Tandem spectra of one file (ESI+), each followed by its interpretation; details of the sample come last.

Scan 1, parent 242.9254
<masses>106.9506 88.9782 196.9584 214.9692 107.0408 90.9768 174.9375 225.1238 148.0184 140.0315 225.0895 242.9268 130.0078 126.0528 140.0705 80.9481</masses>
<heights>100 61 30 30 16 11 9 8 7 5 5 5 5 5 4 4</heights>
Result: Likely inorganic or metal-containing ion. This scan alone may not settle the call. tR 40 s.

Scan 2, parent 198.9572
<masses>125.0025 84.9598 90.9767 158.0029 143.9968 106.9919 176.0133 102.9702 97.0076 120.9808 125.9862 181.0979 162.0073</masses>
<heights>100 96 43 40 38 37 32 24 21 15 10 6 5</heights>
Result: Likely inorganic or metal-containing ion. This scan alone may not settle the call. tR 42 s.

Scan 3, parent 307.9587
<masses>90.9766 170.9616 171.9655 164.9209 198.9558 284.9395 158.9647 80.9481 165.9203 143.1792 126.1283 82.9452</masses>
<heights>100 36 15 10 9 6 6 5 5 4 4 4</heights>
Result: Likely inorganic or metal-containing ion. tR 36 s.

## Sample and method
Source given for the study: environmental samples
Instrument: Q Exactive
Study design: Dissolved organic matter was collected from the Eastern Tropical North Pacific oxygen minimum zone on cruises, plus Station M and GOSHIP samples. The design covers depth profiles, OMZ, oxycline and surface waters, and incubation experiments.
Extract: solid phase extraction (PPL), methanol
Material: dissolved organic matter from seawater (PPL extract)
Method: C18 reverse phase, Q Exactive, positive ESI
Project: Lab ETNP 2017 and 2018
Accession: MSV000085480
